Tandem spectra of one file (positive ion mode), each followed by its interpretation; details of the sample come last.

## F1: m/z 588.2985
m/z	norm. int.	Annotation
185.0444	11.4	C8H9O5+
187.0939	57.1
198.0738	8.2
202.0697	54.4	C6H10N4O4+•
203.0729	7.2
257.1138	11.1
259.0945	8.6	C11H11N6O2+
268.0844	14.5
275.1261	10.6
285.1111	100.0	C17H17O4+
286.1132	15.7
303.1215	55.0
356.1905	10.9
384.1793	19.1
-> Tentative composition C24H42N7O10+. This scan alone may not settle the call. (p = 0.76). It comes off at 115 s.

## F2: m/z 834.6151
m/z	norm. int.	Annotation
355.2574	12.7
356.2589	3.1
373.2681	8.8
374.2709	2.4
431.2729	100.0	C33H35+
432.2767	10.2
449.2827	7.1	C33H37O+
-> Tentative composition C48H84NO10+. (p = 0.61). It comes off at 281 s.

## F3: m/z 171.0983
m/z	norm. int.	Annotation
81.0499	9.4
84.9407	9.1
97.0471	4.0
98.0797	13.2
100.0540	3.8
110.0461	4.4
113.0176	7.3
115.0365	100.0	C3H8NaO3+ (loss of C4H8)
116.0405	22.4
130.9515	4.5
140.0304	4.0
141.0421	11.9
142.0481	38.9
169.0653	5.4
-> C7H16NaO3+; most likely C7H16O3 as [M+Na]+. No structure assigned. (p = 0.70). It comes off at 120 s.
Possible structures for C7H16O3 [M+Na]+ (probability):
3-[(2-methylpropan-2-yl)oxy]propane-1,2-diol, CC(C)(C)OCC(O)CO: 29%
2-[(2-methylpropan-2-yl)oxy]propane-1,3-diol, CC(C)(C)OC(CO)CO: 6%
other: 65%

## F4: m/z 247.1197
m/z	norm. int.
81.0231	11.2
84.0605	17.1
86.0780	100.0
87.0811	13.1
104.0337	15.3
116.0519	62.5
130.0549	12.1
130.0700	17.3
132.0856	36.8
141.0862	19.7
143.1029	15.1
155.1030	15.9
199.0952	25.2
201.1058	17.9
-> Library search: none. No confident formula. It comes off at 93 s.

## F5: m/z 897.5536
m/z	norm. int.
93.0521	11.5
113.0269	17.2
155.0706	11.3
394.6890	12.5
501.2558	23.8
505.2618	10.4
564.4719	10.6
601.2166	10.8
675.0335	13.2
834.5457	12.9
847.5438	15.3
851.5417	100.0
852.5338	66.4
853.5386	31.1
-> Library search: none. No confident formula. Precursor loses CH3NO to 852.5338. Small ions: 155.0706 C8H11O3+. It comes off at 348 s.

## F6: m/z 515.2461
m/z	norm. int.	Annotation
86.0764	38.5
112.0703	27.6
127.0705	40.3
129.0847	27.6
147.0577	25.1
155.0659	61.0	C3H11N2O5+
186.1099	66.4
187.0932	46.8
205.0761	26.6	C14H9N2+
244.1167	42.1
261.0950	29.5	C7H13N6O5+
284.1212	25.6
302.1255	100.0	C16H18N2O4+•
303.1276	41.1
-> C21H35N6O9+; most likely C21H34N6O9 as [M+H]+. No structure assigned. This scan alone may not settle the call. (p = 0.91). It comes off at 96 s.
Possible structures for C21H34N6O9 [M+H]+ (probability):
CC(C)C(NC(=O)C(N)CC(N)=O)C(=O)N1CCCC1C(=O)NCC(=O)NC(CCC(=O)O)C(=O)O (in silico): 12%
other: 88%

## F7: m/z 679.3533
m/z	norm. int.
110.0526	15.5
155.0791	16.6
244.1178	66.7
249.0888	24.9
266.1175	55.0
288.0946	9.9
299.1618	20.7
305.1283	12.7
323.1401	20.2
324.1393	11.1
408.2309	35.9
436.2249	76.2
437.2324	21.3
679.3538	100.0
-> Tentative composition C32H48N8NaO7+. (p = 0.57). It comes off at 123 s.

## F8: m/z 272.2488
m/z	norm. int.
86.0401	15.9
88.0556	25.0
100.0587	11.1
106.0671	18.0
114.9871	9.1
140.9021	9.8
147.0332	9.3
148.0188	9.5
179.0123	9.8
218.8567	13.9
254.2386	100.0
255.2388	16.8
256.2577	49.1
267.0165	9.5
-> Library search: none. No confident formula. Precursor loses H2O to 254.2386. It comes off at 255 s.

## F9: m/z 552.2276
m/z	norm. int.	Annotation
91.0360	4.0
110.0547	5.4
119.0326	7.7
129.0847	3.3
136.0598	100.0	C4H10NO4+
137.0646	8.6
159.0609	13.5
171.0993	3.5
187.0590	9.0
189.0748	4.5	C8H13O5+
195.1390	3.1
203.0908	86.0	C9H15O5+
204.0940	13.4
241.0167	3.8
-> Tentative composition C24H34N5O10+. This scan alone may not settle the call. (p = 0.83). It comes off at 126 s.

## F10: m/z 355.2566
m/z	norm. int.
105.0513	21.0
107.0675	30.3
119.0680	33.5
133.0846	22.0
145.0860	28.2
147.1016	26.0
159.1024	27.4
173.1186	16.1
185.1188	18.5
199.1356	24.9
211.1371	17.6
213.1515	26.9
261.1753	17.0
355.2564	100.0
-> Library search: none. No confident formula. Small ions: 159.1024 C8H15O3+. It comes off at 274 s.

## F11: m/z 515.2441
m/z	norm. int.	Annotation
115.0677	9.7
127.0705	26.2
129.0833	10.9
141.0856	11.0
155.0675	15.4
169.0824	17.6
173.0773	11.9
186.1109	56.3
187.0955	10.7
198.0775	9.8	C10H8N5+
205.0710	25.0
212.0931	10.1	C11H10N5+
214.1106	9.1
302.1269	100.0	C16H18N2O4+•
-> C21H35N6O9+; most likely C21H34N6O9 as [M+H]+. No structure assigned. This scan alone may not settle the call. (p = 0.82). It comes off at 99 s.
Possible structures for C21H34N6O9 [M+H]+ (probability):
CC(C)C(NC(=O)C(N)CC(N)=O)C(=O)N1CCCC1C(=O)NCC(=O)NC(CCC(=O)O)C(=O)O (in silico): 11%
other: 89%

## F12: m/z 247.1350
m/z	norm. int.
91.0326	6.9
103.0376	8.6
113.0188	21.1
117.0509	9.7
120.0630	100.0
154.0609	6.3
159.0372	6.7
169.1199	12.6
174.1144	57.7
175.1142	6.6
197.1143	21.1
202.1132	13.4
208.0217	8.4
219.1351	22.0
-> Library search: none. No confident formula. Precursor loses CH3NO to 202.1132. It comes off at 183 s.

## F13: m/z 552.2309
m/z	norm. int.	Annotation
110.0544	12.6
127.0691	7.2
129.0862	7.5
136.0587	70.3
137.0657	12.6
169.1239	6.7
187.0585	16.0	C6H9N3O4+•
187.0921	8.8
189.0688	7.2	C15H9+
195.0775	10.2	C9H11N2O3+
201.0788	7.7
203.0912	100.0	C9H15O5+
306.1108	6.8
366.1670	6.7	C17H24N3O6+ (loss of C7H10N2O4)
-> C24H34N5O10+; most likely C24H33N5O10 as [M+H]+. No structure assigned. Class: Polypeptides. This scan alone may not settle the call. (p = 0.86). It comes off at 124 s.
Possible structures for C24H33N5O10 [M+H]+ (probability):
CC(NC(=O)C(N)CC(=O)O)C(=O)NC(Cc1ccc(O)cc1)C(=O)N1CCCC1C(=O)NC(CO)C(=O)O: 44%
other: 56%

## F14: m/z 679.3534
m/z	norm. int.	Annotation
110.0548	33.8
155.0792	31.6
186.0721	7.6	C3H12N3O6+
244.1176	27.2	C11H18NO5+
249.0907	19.8
266.1162	41.5
267.1171	7.7
299.1600	7.8
305.1247	22.3
323.1372	46.9
408.2330	21.0
436.2279	100.0
437.2323	23.5
679.3549	65.3	precursor
-> Tentative composition C29H47N10O9+. This scan alone may not settle the call. (p = 0.64). It comes off at 123 s.
Possible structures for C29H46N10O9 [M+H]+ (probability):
CC(C)CC(NC(=O)CNC(=O)C(CCC(N)=O)NC(=O)C(N)Cc1cnc[nH]1)C(=O)N1CCCC1C(=O)NC(CCC(N)=O)C(=O)O: 19%
CC(NC(=O)C(NC(=O)C(Cc1cnc[nH]1)NC(=O)C(N)CCC(N)=O)C(C)C)C(=O)N1CCCC1C(=O)NC(CCC(N)=O)C(=O)O (in silico): 5%
other: 76%

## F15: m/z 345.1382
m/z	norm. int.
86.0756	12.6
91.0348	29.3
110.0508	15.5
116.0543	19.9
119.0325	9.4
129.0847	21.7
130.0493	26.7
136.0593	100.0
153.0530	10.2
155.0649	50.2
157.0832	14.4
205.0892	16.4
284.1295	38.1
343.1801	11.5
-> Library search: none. No confident formula. Small ions: 130.0493 C5H8NO3+. It comes off at 132 s.

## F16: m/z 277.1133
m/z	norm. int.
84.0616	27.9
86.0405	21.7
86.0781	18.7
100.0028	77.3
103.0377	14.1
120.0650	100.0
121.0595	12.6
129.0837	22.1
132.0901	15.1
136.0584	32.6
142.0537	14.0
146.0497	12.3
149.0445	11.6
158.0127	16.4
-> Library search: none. No confident formula. Small ions: 120.0650 C4H10NO3+, 100.0028 C3H2NO3+. It comes off at 121 s.

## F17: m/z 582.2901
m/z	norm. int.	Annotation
127.0695	24.5
155.0660	19.8	C3H11N2O5+
187.0952	54.6
211.0974	19.2
226.1073	24.6
244.1185	16.6
268.1227	36.2
357.1698	55.6
378.1790	13.5
396.1813	18.4
454.2260	100.0	C15H32N7O9+ (loss of C10H8)
455.2269	28.4
511.2460	16.2
582.2905	23.6	precursor
-> Tentative composition C25H40N7O9+. This scan alone may not settle the call. (p = 0.65). It comes off at 94 s.
Possible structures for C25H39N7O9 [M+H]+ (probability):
CC(N)C(=O)NCC(=O)N1CCCC1C(=O)N1CC(O)CC1C(=O)NCC(=O)N1CCCC1C(=O)NC(C)C(=O)O (in silico): 10%
other: 90%

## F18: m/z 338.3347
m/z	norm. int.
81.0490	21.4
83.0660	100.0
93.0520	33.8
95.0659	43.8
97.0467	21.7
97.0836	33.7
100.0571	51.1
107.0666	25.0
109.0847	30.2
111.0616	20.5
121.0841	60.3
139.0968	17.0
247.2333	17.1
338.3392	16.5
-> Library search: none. No confident formula. It comes off at 378 s.

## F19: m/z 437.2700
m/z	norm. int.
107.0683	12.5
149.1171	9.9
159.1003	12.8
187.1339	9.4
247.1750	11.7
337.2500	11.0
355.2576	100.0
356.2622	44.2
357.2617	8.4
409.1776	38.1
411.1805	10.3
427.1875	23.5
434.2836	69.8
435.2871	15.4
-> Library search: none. No confident formula. Small ions: 149.1171 C7H17O3+. It comes off at 278 s.

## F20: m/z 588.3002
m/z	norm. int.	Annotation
129.0874	6.6
187.0944	41.0
188.1008	8.8
198.0770	17.2
202.0697	55.7
203.0741	9.1
257.1152	7.4	C12H13N6O+
259.0942	16.4	C11H11N6O2+
268.0820	15.8
285.1115	100.0	C17H17O4+
286.1113	12.2
303.1208	68.4
304.1228	13.6
384.1849	29.0
-> Tentative composition C24H42N7O10+. This scan alone may not settle the call. (p = 0.76). It comes off at 114 s.

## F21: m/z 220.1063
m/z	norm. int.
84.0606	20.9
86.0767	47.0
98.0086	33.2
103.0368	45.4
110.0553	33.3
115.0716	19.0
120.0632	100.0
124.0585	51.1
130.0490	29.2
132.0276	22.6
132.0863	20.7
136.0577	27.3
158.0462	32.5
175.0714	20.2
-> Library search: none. No confident formula. It comes off at 85 s.

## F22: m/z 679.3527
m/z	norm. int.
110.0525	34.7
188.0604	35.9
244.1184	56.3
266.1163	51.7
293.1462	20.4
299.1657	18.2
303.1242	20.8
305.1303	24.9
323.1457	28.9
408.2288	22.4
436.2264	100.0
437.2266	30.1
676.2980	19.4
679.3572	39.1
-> C29H47N10O9+; most likely C29H46N10O9 as [M+H]+. No structure assigned. This scan alone may not settle the call. (p = 0.70). It comes off at 119 s.
Possible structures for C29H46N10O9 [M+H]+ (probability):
CC(C)CC(NC(=O)CNC(=O)C(CCC(N)=O)NC(=O)C(N)Cc1cnc[nH]1)C(=O)N1CCCC1C(=O)NC(CCC(N)=O)C(=O)O: 25%
CC(NC(=O)C(NC(=O)C(Cc1cnc[nH]1)NC(=O)C(N)CCC(N)=O)C(C)C)C(=O)N1CCCC1C(=O)NC(CCC(N)=O)C(=O)O (in silico): 3%
other: 72%

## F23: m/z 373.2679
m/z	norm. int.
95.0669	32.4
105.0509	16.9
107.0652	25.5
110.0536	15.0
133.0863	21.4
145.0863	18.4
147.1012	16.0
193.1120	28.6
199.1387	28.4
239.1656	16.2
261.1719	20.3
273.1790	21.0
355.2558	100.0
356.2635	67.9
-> Tentative composition C19H37N2O5+. This scan alone may not settle the call. It comes off at 323 s.

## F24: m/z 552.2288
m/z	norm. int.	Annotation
91.0342	4.9
110.0541	7.9
120.0650	7.1	C4H10NO3+
129.0862	4.9
136.0600	88.8	C4H10NO4+
137.0642	5.9
159.0630	17.9
171.0635	5.0
187.0588	7.8
188.0597	4.8
195.0742	5.0
203.0910	100.0	C9H15O5+
204.0941	19.8
244.1187	6.2
-> C24H34N5O10+; most likely C24H33N5O10 as [M+H]+. No structure assigned. Class: Polypeptides. This scan alone may not settle the call. (p = 0.86). It comes off at 126 s.
Possible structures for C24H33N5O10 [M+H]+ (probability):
CC(NC(=O)C(N)CC(=O)O)C(=O)NC(Cc1ccc(O)cc1)C(=O)N1CCCC1C(=O)NC(CO)C(=O)O: 44%
other: 56%

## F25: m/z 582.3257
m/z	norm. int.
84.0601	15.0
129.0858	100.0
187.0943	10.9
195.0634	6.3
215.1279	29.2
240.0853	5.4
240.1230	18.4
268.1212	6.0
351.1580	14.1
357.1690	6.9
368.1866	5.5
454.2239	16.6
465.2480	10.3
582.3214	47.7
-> Composition C26H44N7O8+; not identified further. This scan alone may not settle the call. It comes off at 103 s.

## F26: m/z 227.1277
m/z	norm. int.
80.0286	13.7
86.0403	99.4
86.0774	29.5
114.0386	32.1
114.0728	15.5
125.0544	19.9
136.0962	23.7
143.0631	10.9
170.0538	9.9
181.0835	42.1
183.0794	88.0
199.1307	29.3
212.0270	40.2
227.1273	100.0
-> Tentative composition C12H19O4+. This spectrum alone may not be enough to confirm it. Some main peaks are unassigned, so the spectrum may be mixed. It comes off at 152 s.

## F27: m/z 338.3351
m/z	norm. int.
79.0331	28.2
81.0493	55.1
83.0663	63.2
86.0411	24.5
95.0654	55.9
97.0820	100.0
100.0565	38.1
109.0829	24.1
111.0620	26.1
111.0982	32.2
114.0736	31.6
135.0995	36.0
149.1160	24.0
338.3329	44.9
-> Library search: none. No confident formula. It comes off at 381 s.

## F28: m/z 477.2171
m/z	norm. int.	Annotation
84.0241	26.9
84.0605	13.1
86.0761	12.1
129.0868	15.3
140.0570	17.0
158.0669	13.9
159.0622	12.6
168.0526	18.5	C7H8N2O3+•
183.0991	40.0	C8H13N3O2+•
203.0902	100.0
204.0906	12.2
229.1066	47.2	C11H17O5+
231.0868	30.2
232.0903	13.4
-> C19H33N4O10+; most likely C19H32N4O10 as [M+H]+. No structure assigned. This scan alone may not settle the call. (p = 0.75). It comes off at 86 s.
Possible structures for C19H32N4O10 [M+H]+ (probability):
CC(C)C(NC(=O)C(CCC(=O)O)NC(=O)C(CCC(=O)O)NC(=O)C(N)C(C)O)C(=O)O (in silico): 12%
other: 88%

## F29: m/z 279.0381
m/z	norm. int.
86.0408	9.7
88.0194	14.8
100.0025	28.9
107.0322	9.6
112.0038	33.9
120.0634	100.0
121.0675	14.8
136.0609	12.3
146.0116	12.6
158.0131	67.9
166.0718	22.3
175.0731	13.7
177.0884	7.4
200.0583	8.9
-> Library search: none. No confident formula. Small ions: 112.0038 C4H2NO3+, 100.0025 C3H2NO3+. It comes off at 125 s.

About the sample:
MS platform: maXis
Method: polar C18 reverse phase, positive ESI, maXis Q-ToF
Medium: reinforced clostridial medium with bile salts
Strain: Propionibacterium acidifaciens F0233
Time: 72 h anaerobic incubation
Run type: medium control
Extract: methanol
Title: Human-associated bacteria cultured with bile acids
